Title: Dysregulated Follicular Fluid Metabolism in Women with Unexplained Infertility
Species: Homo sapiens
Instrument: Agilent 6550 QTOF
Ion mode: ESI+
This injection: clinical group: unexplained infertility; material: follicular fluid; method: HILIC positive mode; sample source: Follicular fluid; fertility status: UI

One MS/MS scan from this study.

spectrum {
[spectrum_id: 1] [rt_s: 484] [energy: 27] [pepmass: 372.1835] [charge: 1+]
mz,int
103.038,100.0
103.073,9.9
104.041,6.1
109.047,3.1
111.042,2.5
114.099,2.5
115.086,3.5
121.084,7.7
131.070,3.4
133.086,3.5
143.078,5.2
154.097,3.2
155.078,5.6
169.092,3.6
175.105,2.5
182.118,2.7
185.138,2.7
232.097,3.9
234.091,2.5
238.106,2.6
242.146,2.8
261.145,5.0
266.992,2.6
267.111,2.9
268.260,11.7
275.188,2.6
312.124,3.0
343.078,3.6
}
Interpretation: By mass alone: 121.084 C5H13O3+, 103.038 C4H7O3+. Tentative formulas, best first: C14H30NO10+ 0.14. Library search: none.
